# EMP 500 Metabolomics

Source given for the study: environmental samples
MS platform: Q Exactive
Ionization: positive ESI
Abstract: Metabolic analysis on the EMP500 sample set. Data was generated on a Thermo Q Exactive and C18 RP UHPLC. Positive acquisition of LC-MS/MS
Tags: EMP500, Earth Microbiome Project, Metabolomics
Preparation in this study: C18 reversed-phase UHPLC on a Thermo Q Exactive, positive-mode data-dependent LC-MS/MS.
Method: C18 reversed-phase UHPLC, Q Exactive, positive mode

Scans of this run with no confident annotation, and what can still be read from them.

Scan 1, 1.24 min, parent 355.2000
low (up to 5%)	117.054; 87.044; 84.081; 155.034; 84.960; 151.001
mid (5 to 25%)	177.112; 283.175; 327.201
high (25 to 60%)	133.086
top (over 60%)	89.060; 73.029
Ranked ion formulas (unconfirmed): C17H33NaO4P+ (score 0.14, explains 79%). By mass alone: 133.086 C6H13O3+, 89.060 C4H9O2+, 73.029 C3H5O2+. Commonly read as 133.086 (polyethylene glycol unit), 89.060 (polyethylene glycol unit), though other structures fit.

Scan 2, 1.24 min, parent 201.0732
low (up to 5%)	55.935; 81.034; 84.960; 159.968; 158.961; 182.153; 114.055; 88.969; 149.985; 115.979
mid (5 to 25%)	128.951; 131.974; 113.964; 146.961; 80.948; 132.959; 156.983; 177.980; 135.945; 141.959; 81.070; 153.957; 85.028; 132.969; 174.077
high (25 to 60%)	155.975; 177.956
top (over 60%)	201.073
Reads as inorganic or metal-containing ion.

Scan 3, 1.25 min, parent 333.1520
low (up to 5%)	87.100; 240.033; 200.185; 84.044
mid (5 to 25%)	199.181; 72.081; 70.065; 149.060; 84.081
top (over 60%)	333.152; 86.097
By mass alone: 86.097 C5H12N+, 84.081 C5H10N+, 84.044 C4H6NO+, 72.081 C4H10N+, 70.065 C4H8N+. Commonly read as 86.097 (leucine or isoleucine immonium), though other structures fit.

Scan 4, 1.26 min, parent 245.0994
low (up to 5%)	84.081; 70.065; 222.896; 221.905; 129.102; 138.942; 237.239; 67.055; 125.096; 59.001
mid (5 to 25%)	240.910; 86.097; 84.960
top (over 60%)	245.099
By mass alone: 129.102 C6H13N2O+, 86.097 C5H12N+, 84.081 C5H10N+, 70.065 C4H8N+, 67.055 C5H7+. Commonly read as 86.097 (leucine or isoleucine immonium), 84.081 (lysine or pipecolate immonium), 70.065 (proline immonium), though other structures fit.

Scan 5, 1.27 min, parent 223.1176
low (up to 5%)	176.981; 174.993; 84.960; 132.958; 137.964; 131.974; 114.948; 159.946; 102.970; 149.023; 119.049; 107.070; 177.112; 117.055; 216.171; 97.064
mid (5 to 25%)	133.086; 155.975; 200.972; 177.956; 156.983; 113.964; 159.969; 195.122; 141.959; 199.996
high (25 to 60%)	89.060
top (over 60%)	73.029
Tentatively 2-[2-[2-(2-hydroxyethoxy)ethoxy]ethoxy]ethyl formate, O=COCCOCCOCCOCCO (C9H18O6, [M+H]+). Likely class: Carboxylic acids and derivatives.
Possible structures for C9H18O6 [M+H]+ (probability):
  50% 2-[2-[2-(2-hydroxyethoxy)ethoxy]ethoxy]ethyl formate, O=COCCOCCOCCOCCO
  50% not listed

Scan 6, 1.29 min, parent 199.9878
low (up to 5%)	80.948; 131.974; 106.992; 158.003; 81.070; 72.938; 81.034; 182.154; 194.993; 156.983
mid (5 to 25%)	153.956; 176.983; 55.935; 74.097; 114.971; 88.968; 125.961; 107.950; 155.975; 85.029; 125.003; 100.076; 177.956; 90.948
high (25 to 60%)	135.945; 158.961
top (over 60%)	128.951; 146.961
Reads as inorganic or metal-containing ion.

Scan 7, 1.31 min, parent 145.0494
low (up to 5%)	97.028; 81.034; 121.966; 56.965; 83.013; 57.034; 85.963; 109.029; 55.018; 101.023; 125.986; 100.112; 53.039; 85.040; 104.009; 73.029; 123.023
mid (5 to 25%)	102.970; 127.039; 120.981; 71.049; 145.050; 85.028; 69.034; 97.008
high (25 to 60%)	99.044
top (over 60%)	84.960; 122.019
Ion formula probably C6H9O4+. Some main peaks are unassigned, so the spectrum may be mixed.

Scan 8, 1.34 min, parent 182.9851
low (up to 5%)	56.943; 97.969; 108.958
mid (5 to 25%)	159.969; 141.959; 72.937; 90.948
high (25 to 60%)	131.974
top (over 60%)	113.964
Reads as inorganic or metal-containing ion.

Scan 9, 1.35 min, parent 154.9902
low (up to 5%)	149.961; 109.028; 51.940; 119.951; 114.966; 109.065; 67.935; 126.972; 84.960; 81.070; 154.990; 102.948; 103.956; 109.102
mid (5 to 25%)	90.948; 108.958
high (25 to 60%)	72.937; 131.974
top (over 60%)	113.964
Reads as inorganic or metal-containing ion.

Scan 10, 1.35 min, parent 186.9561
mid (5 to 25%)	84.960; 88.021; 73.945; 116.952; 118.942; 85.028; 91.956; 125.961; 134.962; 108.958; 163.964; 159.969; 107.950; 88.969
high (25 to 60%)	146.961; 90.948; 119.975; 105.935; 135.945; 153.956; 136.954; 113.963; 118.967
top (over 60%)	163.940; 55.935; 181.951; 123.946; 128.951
Reads as inorganic or metal-containing ion.

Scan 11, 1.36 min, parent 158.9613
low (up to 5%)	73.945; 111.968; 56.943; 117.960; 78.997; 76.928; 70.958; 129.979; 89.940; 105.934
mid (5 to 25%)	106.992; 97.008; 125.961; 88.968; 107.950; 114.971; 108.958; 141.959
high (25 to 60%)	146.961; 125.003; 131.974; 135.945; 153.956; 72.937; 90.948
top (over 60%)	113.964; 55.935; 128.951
Reads as inorganic or metal-containing ion.

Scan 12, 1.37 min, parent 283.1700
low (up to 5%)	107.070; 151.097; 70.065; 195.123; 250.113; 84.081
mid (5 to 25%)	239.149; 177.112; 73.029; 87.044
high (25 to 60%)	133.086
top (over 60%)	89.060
By mass alone: 133.086 C6H13O3+, 89.060 C4H9O2+, 87.044 C4H7O2+, 73.029 C3H5O2+. Commonly read as 133.086 (polyethylene glycol unit), 89.060 (polyethylene glycol unit), though other structures fit.

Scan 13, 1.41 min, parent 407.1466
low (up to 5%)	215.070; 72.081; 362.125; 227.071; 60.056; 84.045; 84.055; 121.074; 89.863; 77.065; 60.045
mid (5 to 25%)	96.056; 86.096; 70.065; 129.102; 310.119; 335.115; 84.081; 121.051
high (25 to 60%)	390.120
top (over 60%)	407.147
Ranked ion formulas (unconfirmed): C20H19N6O4+ (score 0.21, explains 92%). Precursor loses NH3 to 390.120, CH3NO to 362.125. By mass alone: 129.102 C6H13N2O+, 96.056 C4H6N3+, 86.096 C5H12N+, 84.081 C5H10N+, 70.065 C4H8N+. Commonly read as 86.096 (leucine or isoleucine immonium), 84.081 (lysine or pipecolate immonium), 70.065 (proline immonium), though other structures fit.

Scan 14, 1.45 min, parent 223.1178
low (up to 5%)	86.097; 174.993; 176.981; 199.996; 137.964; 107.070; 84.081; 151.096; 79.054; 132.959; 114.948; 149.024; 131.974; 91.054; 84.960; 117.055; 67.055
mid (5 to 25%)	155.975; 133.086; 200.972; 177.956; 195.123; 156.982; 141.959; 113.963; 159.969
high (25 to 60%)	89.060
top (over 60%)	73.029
Tentatively 2-[2-[2-(2-hydroxyethoxy)ethoxy]ethoxy]ethyl formate, O=COCCOCCOCCOCCO (C9H18O6, [M+H]+). Likely class: Carboxylic acids and derivatives.
Possible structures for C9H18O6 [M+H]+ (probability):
  50% 2-[2-[2-(2-hydroxyethoxy)ethoxy]ethoxy]ethyl formate, O=COCCOCCOCCOCCO
  50% not listed

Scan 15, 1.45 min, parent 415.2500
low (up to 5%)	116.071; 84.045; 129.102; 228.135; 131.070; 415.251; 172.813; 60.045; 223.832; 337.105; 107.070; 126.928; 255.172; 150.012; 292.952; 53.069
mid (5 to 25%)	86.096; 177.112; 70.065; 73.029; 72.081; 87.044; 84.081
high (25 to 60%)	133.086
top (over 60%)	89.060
By mass alone: 133.086 C6H13O3+, 89.060 C4H9O2+, 86.096 C5H12N+, 73.029 C3H5O2+, 70.065 C4H8N+. Commonly read as 133.086 (polyethylene glycol unit), 89.060 (polyethylene glycol unit), though other structures fit.

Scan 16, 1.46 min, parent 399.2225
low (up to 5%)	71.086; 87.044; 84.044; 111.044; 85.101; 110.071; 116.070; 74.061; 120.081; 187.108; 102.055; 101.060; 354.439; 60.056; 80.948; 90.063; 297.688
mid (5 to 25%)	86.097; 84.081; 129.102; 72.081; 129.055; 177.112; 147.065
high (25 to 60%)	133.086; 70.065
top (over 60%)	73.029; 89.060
By mass alone: 133.086 C6H13O3+, 89.060 C4H9O2+, 86.097 C5H12N+, 73.029 C3H5O2+, 70.065 C4H8N+. Commonly read as 133.086 (polyethylene glycol unit), 89.060 (polyethylene glycol unit), 86.097 (leucine or isoleucine immonium), though other structures fit.

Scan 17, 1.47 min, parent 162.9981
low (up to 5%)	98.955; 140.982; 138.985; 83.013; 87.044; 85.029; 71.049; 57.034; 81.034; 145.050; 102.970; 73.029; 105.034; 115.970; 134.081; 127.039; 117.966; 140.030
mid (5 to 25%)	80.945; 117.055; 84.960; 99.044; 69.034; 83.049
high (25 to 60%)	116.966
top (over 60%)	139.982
Reads as inorganic or metal-containing ion. A better scan would help confirm this.

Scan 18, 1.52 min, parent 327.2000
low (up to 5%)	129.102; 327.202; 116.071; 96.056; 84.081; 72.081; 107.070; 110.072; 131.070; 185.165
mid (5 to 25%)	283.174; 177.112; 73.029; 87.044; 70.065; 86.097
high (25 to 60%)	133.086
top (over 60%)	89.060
Likely heptaethylene glycol, OCCOCCOCCOCCOCCOCCOCCO (C14H30O8, [M+H]+). Likely class: Organooxygen compounds.
Possible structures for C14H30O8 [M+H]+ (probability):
  73% heptaethylene glycol, OCCOCCOCCOCCOCCOCCOCCO
  27% not listed

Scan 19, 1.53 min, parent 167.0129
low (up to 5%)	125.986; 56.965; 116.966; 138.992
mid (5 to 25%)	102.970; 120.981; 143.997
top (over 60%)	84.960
Reads as inorganic or metal-containing ion.
